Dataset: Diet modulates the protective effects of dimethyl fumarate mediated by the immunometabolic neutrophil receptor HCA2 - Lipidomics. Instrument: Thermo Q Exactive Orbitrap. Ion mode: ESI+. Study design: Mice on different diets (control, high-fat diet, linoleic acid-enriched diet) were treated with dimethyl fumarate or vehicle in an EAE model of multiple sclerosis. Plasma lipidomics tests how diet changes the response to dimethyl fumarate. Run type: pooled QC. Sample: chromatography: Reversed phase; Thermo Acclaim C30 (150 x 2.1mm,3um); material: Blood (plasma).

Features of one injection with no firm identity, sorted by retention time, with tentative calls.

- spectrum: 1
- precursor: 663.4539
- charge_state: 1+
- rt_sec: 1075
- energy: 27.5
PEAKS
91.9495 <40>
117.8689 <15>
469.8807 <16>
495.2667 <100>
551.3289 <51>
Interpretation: Likely Tris(2,4-di-tert-butylphenyl)phosphate, CC(C)(C)c1ccc(OP(=O)(Oc2ccc(C(C)(C)C)cc2C(C)(C)C)Oc2ccc(C(C)(C)C)cc2C(C)(C)C)c(C(C)(C)C)c1 (C42H63O4P, [M+H]+). Likely class: Organic phosphoric acids and derivatives. (p = 0.77).
Possible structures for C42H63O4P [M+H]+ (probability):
Tris(2,4-di-tert-butylphenyl)phosphate, CC(C)(C)c1ccc(OP(=O)(Oc2ccc(C(C)(C)C)cc2C(C)(C)C)Oc2ccc(C(C)(C)C)cc2C(C)(C)C)c(C(C)(C)C)c1, p=77%
not listed, p=23%

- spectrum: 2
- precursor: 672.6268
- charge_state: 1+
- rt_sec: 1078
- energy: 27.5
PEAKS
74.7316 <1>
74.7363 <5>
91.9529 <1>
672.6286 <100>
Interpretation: The ion is C42H83NNaO3+. This ion alone may not settle the call.

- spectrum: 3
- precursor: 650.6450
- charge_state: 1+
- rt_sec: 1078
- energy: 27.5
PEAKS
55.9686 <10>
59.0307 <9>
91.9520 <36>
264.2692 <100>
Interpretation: Tentatively the lipid Cer 42:1;O2 (C42H83NO3, [M+H]+). (p = 0.52)

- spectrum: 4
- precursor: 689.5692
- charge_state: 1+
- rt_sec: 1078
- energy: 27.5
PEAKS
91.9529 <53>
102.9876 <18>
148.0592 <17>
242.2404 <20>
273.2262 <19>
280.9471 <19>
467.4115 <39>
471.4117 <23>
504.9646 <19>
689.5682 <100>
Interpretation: The ion is C41H78NaO6+. This scan alone may not settle the call. Much of the strong signal is not assigned to this ion.

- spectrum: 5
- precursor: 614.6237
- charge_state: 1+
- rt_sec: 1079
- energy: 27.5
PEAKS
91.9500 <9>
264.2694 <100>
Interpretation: Ion C42H80NO+, likely [M+H-2H2O]+ of C42H83NO3; structure open. This scan alone may not settle the call. (p = 0.78)

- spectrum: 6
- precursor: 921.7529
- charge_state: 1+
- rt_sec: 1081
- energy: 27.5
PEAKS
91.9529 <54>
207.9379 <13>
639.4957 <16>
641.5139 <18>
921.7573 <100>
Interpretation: The ion is C57H102NaO7+. This scan alone may not settle the call.

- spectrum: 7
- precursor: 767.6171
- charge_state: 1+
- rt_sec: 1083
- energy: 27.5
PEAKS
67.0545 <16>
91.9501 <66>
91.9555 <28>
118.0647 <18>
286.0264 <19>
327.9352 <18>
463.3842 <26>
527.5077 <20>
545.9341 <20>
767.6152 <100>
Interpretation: The ion is C47H84NaO6+. This ion alone may not settle the call. Much of the strong signal is not assigned to this ion.

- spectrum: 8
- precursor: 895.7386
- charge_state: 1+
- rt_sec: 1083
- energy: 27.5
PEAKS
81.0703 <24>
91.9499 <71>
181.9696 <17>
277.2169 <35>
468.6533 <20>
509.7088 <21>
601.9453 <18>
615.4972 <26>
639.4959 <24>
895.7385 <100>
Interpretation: Ion formula probably C55H100NaO7+. This scan alone may not settle the call.

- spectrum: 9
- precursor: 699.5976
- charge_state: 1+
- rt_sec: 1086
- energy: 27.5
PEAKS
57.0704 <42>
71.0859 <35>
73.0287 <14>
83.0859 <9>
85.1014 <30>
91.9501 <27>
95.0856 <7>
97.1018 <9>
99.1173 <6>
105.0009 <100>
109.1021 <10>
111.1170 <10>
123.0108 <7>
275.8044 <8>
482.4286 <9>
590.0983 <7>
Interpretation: Ion formula probably C42H83O5S+. (p = 0.72).
Possible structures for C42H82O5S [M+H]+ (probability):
octadecyl 3-(3-octadecoxy-3-oxopropyl)sulfinylpropanoate, CCCCCCCCCCCCCCCCCCOC(=O)CCS(=O)CCC(=O)OCCCCCCCCCCCCCCCCCC, p=26%
not listed, p=74%

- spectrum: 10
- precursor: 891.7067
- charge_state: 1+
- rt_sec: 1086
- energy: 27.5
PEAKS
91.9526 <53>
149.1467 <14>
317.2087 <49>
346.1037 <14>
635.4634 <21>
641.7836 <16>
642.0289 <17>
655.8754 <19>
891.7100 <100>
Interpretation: The ion is C55H96NaO7+. This scan alone may not settle the call.

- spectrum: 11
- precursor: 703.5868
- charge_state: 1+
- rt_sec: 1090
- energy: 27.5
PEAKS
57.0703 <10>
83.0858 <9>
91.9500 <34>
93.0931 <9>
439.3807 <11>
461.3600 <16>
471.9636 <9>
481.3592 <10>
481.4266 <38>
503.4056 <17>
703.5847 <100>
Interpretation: Ion formula probably C42H80NaO6+.

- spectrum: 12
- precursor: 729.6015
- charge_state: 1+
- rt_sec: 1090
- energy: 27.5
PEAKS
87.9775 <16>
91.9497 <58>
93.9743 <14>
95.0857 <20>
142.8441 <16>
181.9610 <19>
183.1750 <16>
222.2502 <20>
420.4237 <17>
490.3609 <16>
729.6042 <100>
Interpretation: The ion is C44H82NaO6+. This scan alone may not settle the call.

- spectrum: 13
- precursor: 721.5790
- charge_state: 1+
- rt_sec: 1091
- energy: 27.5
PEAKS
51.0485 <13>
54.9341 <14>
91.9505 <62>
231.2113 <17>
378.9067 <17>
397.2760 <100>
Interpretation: Ion C42H82NaO5S+, likely [M+Na]+ of C42H82O5S; structure open. This ion alone may not settle the call. (p = 0.79)

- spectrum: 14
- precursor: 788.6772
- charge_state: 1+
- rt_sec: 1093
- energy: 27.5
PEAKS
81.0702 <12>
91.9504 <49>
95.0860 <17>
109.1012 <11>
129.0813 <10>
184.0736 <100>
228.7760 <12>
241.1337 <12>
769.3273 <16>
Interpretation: Not annotated.

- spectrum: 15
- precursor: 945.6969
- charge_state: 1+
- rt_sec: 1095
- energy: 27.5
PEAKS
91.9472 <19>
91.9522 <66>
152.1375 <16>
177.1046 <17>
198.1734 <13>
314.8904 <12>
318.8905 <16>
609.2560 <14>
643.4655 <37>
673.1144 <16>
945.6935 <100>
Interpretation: Ion formula probably C61H94NaO6+. This scan alone may not settle the call. Much of the strong signal is not assigned to this ion.
